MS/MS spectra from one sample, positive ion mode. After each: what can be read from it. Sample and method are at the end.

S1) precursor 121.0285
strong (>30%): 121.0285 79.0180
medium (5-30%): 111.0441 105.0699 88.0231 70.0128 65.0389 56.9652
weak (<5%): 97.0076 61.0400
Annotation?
Tentative composition C7H5O2+. Retention time: 0.8 min.

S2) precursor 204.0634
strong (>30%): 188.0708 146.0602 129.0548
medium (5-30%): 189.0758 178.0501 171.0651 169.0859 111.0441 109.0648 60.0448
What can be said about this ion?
Fragments with one fitting formula: 171.0651 C8H11O4+, 129.0548 C6H9O3+, 111.0441 C6H7O2+, 109.0648 C7H9O+, 60.0448 C2H6NO+. Retention time: 1.2 min.

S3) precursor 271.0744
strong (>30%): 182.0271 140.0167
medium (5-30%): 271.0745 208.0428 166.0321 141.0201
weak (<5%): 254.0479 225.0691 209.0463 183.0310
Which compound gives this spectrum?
Likely 3-(Cystein-S-yl)paracetamol, CC(=O)Nc1ccc(O)c(SCC(N)C(=O)O)c1 (C11H14N2O4S, [M+H]+). Likely class: Carboxylic acids and derivatives. Retention time: 0.5 min.
Peaks: 271.0745 C11H15N2O4S+ (precursor); 254.0479 C11H12NO4S+ (NH3 lost); 225.0691 C10H13N2O2S+ (CH2O2 lost); 208.0428 C10H10NO2S+ (CH5NO2 lost); 182.0271 C8H8NO2S+ (piece *Sc1cc(NC(C)=O)ccc1O); 166.0321 C8H8NOS+ (C3H7NO3 lost); 140.0167 C6H6NOS+ (C5H9NO3 lost)
Chance of each structure for C11H14N2O4S [M+H]+: 3-(Cystein-S-yl)paracetamol, CC(=O)Nc1ccc(O)c(SCC(N)C(=O)O)c1: 76%; none of these: 24%

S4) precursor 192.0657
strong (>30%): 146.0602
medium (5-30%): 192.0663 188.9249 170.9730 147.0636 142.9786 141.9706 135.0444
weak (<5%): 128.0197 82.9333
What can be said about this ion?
Likely formula C10H9NO3 ([M+H]+, ion C10H10NO3+). This scan alone may not settle the call. Retention time: 1.7 min.
Peaks: 192.0663 C10H10NO3+ (precursor); 146.0602 C9H8NO+ (CH2O2 lost); 135.0444 C8H7O2+ (C2H3NO lost)
Chance of each structure for C10H9NO3 [M+H]+: 5-hydroxyindole-3-acetic acid, O=C(O)Cc1c[nH]c2ccc(O)cc12: 15%; (2-oxo-2,3-dihydro-1H-indol-3-yl)acetic acid, O=C(O)CC1C(O)=Nc2ccccc21: 3%; none of these: 82%

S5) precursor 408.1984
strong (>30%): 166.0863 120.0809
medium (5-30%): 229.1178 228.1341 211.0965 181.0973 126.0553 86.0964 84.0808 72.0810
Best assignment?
Precursor loses C6H12O6 to 228.1341. Fragments with one fitting formula: 166.0863 C9H12NO2+, 126.0553 C6H8NO2+, 120.0809 C8H10N+, 86.0964 C5H12N+, 84.0808 C5H10N+, 72.0810 C4H10N+. Possible markers: 120.0809 (phenylalanine immonium), 86.0964 (leucine or isoleucine immonium), 84.0808 (lysine or pipecolate immonium). Retention time: 0.5 min.

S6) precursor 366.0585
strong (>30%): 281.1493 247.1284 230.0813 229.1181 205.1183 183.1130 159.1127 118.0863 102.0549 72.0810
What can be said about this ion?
Composition C14H17KNO8+; not identified further. Another ion of the same compound would help confirm this. Retention time: 0.5 min.

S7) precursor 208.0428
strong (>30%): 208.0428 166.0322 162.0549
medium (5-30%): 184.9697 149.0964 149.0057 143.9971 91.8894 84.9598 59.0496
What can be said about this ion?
Tentative composition C10H10NO2S+. Retention time: 1.9 min.
Peaks: 208.0428 C10H10NO2S+ (precursor); 166.0322 C8H8NOS+ (C2H2O lost); 162.0549 C9H8NO2+ (CH2S lost); 149.0057 C8H5OS+ (C2H5NO lost)

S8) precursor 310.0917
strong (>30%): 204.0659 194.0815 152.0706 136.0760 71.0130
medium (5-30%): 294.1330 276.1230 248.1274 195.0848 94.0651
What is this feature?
Tentative composition C14H16NO7+. Retention time: 0.9 min.
Peaks: 204.0659 C11H10NO3+ (C3H6O4 lost); 194.0815 C10H12NO3+ (C4H4O4 lost); 152.0706 C8H10NO2+ (C6H6O5 lost); 136.0760 C8H10NO+ (C6H6O6 lost); 94.0651 C6H8N+; 71.0130 C3H3O2+

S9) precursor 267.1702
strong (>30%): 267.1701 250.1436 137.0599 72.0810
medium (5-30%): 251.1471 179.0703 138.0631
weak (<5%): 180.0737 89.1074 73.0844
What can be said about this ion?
Likely COc1cc(CCC(=O)NCCCCN)ccc1O (C14H22N2O3, [M+H]+). Retention time: 0.9 min.
Peaks: 267.1701 C14H23N2O3+ (precursor); 250.1436 C14H20NO3+ (NH3 lost); 179.0703 C10H11O3+ (piece *C(=O)CCc1ccc(O)c(OC)c1); 137.0599 C8H9O2+ (piece *Cc1ccc(O)c(OC)c1); 72.0810 C4H10N+ (piece *CCCCN)
Chance of each structure for C14H22N2O3 [M+H]+: COc1cc(CCC(=O)NCCCCN)ccc1O: 76%; none of these: 24%

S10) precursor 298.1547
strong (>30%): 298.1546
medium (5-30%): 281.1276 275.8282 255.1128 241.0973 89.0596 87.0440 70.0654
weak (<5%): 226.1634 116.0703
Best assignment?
Likely formula C17H19N3O2 ([M+H]+, ion C17H20N3O2+). Retention time: 1.2 min.
Peaks: 298.1546 C17H20N3O2+ (precursor); 281.1276 C17H17N2O2+ (NH3 lost); 255.1128 C15H15N2O2+ (C2H5N lost); 241.0973 C14H13N2O2+ (C3H7N lost); 116.0703 C5H10NO2+ (C12H10N2 lost); 87.0440 C4H7O2+; 70.0654 C4H8N+

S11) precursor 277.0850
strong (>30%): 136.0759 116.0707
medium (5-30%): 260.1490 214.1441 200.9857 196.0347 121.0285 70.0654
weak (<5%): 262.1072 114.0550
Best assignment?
Candidate ion formulas, none certain: C10H17N2O5S+, score 0.48. Fragments with one fitting formula: 136.0759 C8H10NO+, 116.0707 C5H10NO2+, 70.0654 C4H8N+. Possible markers: 136.0759 (tyrosine immonium), 70.0654 (proline immonium). Retention time: 0.6 min.

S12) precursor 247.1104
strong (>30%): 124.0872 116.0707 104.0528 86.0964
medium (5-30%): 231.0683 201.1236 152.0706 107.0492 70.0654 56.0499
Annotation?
[M+H]+ of C10H18N2O3S; probably Methionylproline, CSCCC(N)C(=O)N1CCCC1C(=O)O or a near isomer. Likely class: Carboxylic acids and derivatives. This scan alone may not settle the call. Retention time: 0.8 min.
Peaks: 201.1236 C9H17N2O3+ (CH2S lost); 152.0706 C8H10NO2+ (C2H9NOS lost); 116.0707 C5H10NO2+ (C5H9NOS lost); 107.0492 C7H7O+ (C3H12N2O2S lost); 104.0528 C4H10NS+ (C6H9NO3 lost); 86.0964 C5H12N+ (C5H7NO3S lost); 70.0654 C4H8N+ (C6H11NO3S lost); 56.0499 C3H6N+ (C7H13NO3S lost)
Chance of each structure for C10H18N2O3S [M+H]+: Methionylproline, CSCCC(N)C(=O)N1CCCC1C(=O)O: 71%; none of these: 29%

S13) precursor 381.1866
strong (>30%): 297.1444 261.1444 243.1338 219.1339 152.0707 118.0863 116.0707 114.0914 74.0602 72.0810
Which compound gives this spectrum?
Likely formula C15H28N2O9 ([M+H]+, ion C15H29N2O9+). Retention time: 0.6 min.
Peaks: 297.1444 C14H21N2O5+ (CH8O4 lost); 261.1444 C11H21N2O5+ (C4H8O4 lost); 243.1338 C11H19N2O4+ (C4H10O5 lost); 219.1339 C9H19N2O4+ (C6H10O5 lost); 152.0707 C8H10NO2+; 118.0863 C5H12NO2+; 116.0707 C5H10NO2+; 114.0914 C6H12NO+; 74.0602 C3H8NO+; 72.0810 C4H10N+

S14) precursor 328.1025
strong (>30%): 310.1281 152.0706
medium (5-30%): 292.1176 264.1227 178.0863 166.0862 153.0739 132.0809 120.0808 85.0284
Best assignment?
[M+H]+ of C14H17NO8; a weak lead is Acetaminophen glucuronide, CC(=O)Nc1ccc(OC2OC(C(=O)O)C(O)C(O)C2O)cc1 or something close to it. Retention time: 0.5 min.
Peaks: 178.0863 C10H12NO2+ (C4H6O6 lost); 166.0862 C9H12NO2+ (C5H6O6 lost); 152.0706 C8H10NO2+ (C6H8O6 lost); 132.0809 C9H10N+ (C5H8O8 lost); 120.0808 C8H10N+; 85.0284 C4H5O2+
Chance of each structure for C14H17NO8 [M+H]+: Acetaminophen glucuronide, CC(=O)Nc1ccc(OC2OC(C(=O)O)C(O)C(O)C2O)cc1: 59%; CC(=O)Nc1ccc(OC(=O)C2OC(O)C(O)C(O)C2O)cc1: 3%; none of these: 38%

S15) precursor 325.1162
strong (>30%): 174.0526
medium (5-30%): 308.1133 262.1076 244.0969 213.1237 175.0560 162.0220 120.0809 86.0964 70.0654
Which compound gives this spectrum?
Tentative composition C13H22KN2O5+. Another ion of the same compound would help confirm this. Retention time: 0.8 min.
Peaks: 308.1133 C13H21KN2O4+•; 262.1076 C12H19KN2O2+•; 213.1237 C10H17N2O3+ (C3H5KO2 lost); 174.0526 C5H13KNO3+ (C8H9NO2 lost); 120.0809 C8H10N+; 86.0964 C5H12N+; 70.0654 C4H8N+

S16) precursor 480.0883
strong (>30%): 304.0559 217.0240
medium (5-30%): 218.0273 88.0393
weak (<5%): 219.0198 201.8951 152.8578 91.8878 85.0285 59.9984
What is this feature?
Precursor loses C6H8O6 to 304.0559. Fragments with one fitting formula: 88.0393 C3H6NO2+. Retention time: 1.4 min.

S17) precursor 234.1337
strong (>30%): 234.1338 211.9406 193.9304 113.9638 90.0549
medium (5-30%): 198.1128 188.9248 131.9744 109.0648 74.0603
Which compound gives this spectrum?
Likely formula C10H19NO5 ([M+H]+, ion C10H20NO5+). Some main peaks are unassigned, so the spectrum may be mixed. Retention time: 1.3 min.

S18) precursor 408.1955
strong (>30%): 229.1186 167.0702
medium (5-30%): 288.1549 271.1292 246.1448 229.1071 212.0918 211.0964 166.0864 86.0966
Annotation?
Fragments with one fitting formula: 166.0864 C9H12NO2+, 86.0966 C5H12N+. Retention time: 0.9 min.

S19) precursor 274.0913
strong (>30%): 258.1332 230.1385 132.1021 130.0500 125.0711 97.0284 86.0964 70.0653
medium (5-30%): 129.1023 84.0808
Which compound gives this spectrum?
Tentative composition C11H16NO7+. This scan alone may not settle the call. Retention time: 0.3 min.
Peaks: 130.0500 C5H8NO3+ (C6H8O4 lost); 97.0284 C5H5O2+ (C6H11NO5 lost); 86.0964 C5H12N+ (C6H4O7 lost); 84.0808 C5H10N+ (C6H6O7 lost); 70.0653 C4H8N+

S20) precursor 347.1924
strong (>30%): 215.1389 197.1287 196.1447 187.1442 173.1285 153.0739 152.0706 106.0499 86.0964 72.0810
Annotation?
[M+H]+ of C14H26N4O6; a weak lead is Gln-Leu-Ser, CC(C)CC(NC(=O)C(N)CCC(N)=O)C(=O)NC(CO)C(=O)O or something close to it. Retention time: 0.4 min.
Peaks: 215.1389 C10H19N2O3+ (C4H8N2O3 lost); 197.1287 C10H17N2O2+ (C4H10N2O4 lost); 196.1447 C10H18N3O+ (C4H9NO5 lost); 187.1442 C9H19N2O2+ (C5H8N2O4 lost); 173.1285 C8H17N2O2+ (C6H10N2O4 lost); 152.0706 C8H10NO2+ (C6H17N3O4 lost); 106.0499 C3H8NO3+; 86.0964 C5H12N+; 72.0810 C4H10N+
Chance of each structure for C14H26N4O6 [M+H]+: Gln-Leu-Ser, CC(C)CC(NC(=O)C(N)CCC(N)=O)C(=O)NC(CO)C(=O)O: 30%; Gln-Ile-Ser, CCC(C)C(NC(=O)C(N)CCC(N)=O)C(=O)NC(CO)C(=O)O: 15%; none of these: 55%

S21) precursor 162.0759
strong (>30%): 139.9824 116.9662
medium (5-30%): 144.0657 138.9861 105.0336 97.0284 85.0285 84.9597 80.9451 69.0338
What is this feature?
Tentative composition C6H12NO4+. Some main peaks are unassigned, so the spectrum may be mixed. Retention time: 0.9 min.

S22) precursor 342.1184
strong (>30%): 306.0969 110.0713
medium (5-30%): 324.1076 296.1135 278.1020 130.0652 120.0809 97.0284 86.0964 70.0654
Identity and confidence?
Likely formula C15H19NO8 ([M+H]+, ion C15H20NO8+). Likely class: Carboxylic acids and derivatives. Retention time: 0.6 min.
Peaks: 324.1076 C15H18NO7+ (H2O lost); 306.0969 C15H16NO6+ (2 H2O lost); 296.1135 C14H18NO6+ (CH2O2 lost); 278.1020 C14H16NO5+ (CH2O2 + H2O lost); 130.0652 C9H8N+; 120.0809 C8H10N+; 97.0284 C5H5O2+; 86.0964 C5H12N+; 70.0654 C4H8N+
Chance of each structure for C15H19NO8 [M+H]+: O=C(O)C(Cc1ccccc1)NC(=O)C1OC(O)C(O)C(O)C1O (in silico): 13%; none of these: 87%

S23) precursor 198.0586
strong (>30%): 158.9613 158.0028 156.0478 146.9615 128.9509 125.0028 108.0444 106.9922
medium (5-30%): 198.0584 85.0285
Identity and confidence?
Tentative composition C9H12NO2S+. Some main peaks are unassigned, so the spectrum may be mixed. Retention time: 1.9 min.

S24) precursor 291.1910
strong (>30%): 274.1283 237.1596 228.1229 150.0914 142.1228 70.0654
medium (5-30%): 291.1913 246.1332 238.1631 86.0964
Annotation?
Tentative composition C13H27N2O5+. Another ion of the same compound would help confirm this. Retention time: 0.4 min.
Peaks: 291.1913 C13H27N2O5+ (precursor); 246.1332 C11H20NO5+ (C2H7N lost); 237.1596 C13H21N2O2+ (3 H2O lost); 228.1229 C11H18NO4+ (C2H9NO lost); 150.0914 C9H12NO+ (C4H15NO4 lost); 142.1228 C8H16NO+ (C5H11NO4 lost); 86.0964 C5H12N+; 70.0654 C4H8N+

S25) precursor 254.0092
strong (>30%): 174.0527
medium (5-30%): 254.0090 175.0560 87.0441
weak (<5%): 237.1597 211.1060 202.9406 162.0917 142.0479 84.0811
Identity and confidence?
Likely Paracetamol sulfate, CC(=O)Nc1ccc(OS(=O)(=O)O)cc1 (C8H9NO5S, [M+Na]+). Likely class: Organic sulfuric acids and derivatives. Retention time: 0.6 min.
Peaks: 254.0090 C8H9NNaO5S+ (precursor); 174.0527 C8H9NNaO2+ (SO3 lost); 87.0441 C4H7O2+ (C4H2NNaO3S lost)
Chance of each structure for C8H9NO5S [M+Na]+: Paracetamol sulfate, CC(=O)Nc1ccc(OS(=O)(=O)O)cc1: 73%; Captan SO3, O=C1N=C(OS(=O)(=O)O)C2CC=CCC12: 7%; none of these: 20%

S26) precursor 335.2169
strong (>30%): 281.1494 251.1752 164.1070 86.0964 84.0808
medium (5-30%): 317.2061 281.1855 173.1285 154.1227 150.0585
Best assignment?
Likely formula C15H30N2O6 ([M+H]+, ion C15H31N2O6+). Retention time: 0.5 min.
Peaks: 281.1855 C15H25N2O3+ (3 H2O lost); 251.1752 C14H23N2O2+ (CH8O4 lost); 173.1285 C8H17N2O2+ (C7H14O4 lost); 164.1070 C10H14NO+ (C5H17NO5 lost); 154.1227 C9H16NO+ (C6H15NO5 lost); 86.0964 C5H12N+; 84.0808 C5H10N+

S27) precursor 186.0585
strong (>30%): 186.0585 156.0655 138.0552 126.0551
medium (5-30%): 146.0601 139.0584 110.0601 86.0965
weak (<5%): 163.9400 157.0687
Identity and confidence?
Precursor loses CH4S to 138.0552. Fragments with one fitting formula: 138.0552 C7H8NO2+, 126.0551 C6H8NO2+, 110.0601 C6H8NO+. Retention time: 1.0 min.

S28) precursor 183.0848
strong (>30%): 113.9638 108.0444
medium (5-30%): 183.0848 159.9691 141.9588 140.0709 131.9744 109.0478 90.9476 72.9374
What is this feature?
Tentative composition C9H12NO3+. What was isolated is the M+1 isotope of that ion. Retention time: 1.3 min.

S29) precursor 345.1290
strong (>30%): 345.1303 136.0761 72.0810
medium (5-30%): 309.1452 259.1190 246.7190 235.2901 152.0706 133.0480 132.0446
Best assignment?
Tentative composition C14H21N2O8+. Another ion of the same compound would help confirm this. Retention time: 1.1 min.
Peaks: 345.1303 C14H21N2O8+ (precursor); 152.0706 C8H10NO2+ (C6H11NO6 lost); 136.0761 C8H10NO+; 132.0446 C8H6NO+; 72.0810 C4H10N+

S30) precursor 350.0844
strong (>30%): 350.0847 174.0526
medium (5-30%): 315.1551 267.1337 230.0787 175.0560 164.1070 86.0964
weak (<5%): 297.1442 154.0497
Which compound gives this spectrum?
[M+Na]+ of C14H17NO8; a weak lead is Acetaminophen glucuronide, CC(=O)Nc1ccc(OC2OC(C(=O)O)C(O)C(O)C2O)cc1 or something close to it. Likely class: Organooxygen compounds. Retention time: 0.5 min.
Peaks: 350.0847 C14H17NNaO8+ (precursor); 230.0787 C11H13NNaO3+ (C3H4O5 lost); 174.0526 C8H9NNaO2+ (C6H8O6 lost); 164.1070 C10H14NO+ (C4H3NaO7 lost); 154.0497 C7H8NO3+ (C7H9NaO5 lost); 86.0964 C5H12N+
Chance of each structure for C14H17NO8 [M+Na]+: Acetaminophen glucuronide, CC(=O)Nc1ccc(OC2OC(C(=O)O)C(O)C(O)C2O)cc1: 55%; CC(=O)Nc1ccccc1OC1OC(C(=O)O)C(O)C(O)C1O: 12%; CC(=O)Nc1cccc(OC2OC(C(=O)O)C(O)C(O)C2O)c1 (in silico): 3%; none of these: 30%

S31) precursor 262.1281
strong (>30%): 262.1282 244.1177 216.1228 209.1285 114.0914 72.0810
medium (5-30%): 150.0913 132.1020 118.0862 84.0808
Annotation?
Likely formula C11H19NO6 ([M+H]+, ion C11H20NO6+). Likely class: Carboxylic acids and derivatives. This scan alone may not settle the call. Retention time: 0.3 min.
Peaks: 262.1282 C11H20NO6+ (precursor); 244.1177 C11H18NO5+ (H2O lost); 216.1228 C10H18NO4+ (CH2O2 lost); 150.0913 C9H12NO+ (C2H8O5 lost); 132.1020 C6H14NO2+ (C5H6O4 lost); 118.0862 C5H12NO2+ (C6H8O4 lost); 114.0914 C6H12NO+ (C5H8O5 lost); 84.0808 C5H10N+ (C6H10O6 lost); 72.0810 C4H10N+ (C7H10O6 lost)

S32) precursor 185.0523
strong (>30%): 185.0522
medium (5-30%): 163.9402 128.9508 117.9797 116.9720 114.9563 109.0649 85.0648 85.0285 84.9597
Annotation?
Fragments with one fitting formula: 109.0649 C7H9O+, 85.0285 C4H5O2+. Retention time: 1.3 min.

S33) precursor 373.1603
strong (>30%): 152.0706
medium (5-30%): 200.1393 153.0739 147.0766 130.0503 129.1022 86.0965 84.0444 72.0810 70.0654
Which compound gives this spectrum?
Tentative composition C16H25N2O8+. Retention time: 0.5 min.
Peaks: 152.0706 C8H10NO2+; 147.0766 C5H11N2O3+; 130.0503 C5H8NO3+; 129.1022 C6H13N2O+; 86.0965 C5H12N+; 84.0444 C4H6NO+; 72.0810 C4H10N+; 70.0654 C4H8N+

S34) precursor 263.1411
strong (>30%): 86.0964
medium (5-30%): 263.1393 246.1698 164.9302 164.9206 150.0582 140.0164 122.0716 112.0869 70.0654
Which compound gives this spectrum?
[M+H]+ of C11H22N2O3S; a weak lead is Leu-met, CSCCC(NC(=O)C(N)CC(C)C)C(=O)O or something close to it. Likely class: Carboxylic acids and derivatives. Retention time: 1.0 min.
Peaks: 150.0582 C5H12NO2S+ (C6H11NO lost); 140.0164 C6H6NOS+ (C5H17NO2 lost); 86.0964 C5H12N+ (C6H11NO3S lost); 70.0654 C4H8N+ (C7H15NO3S lost)

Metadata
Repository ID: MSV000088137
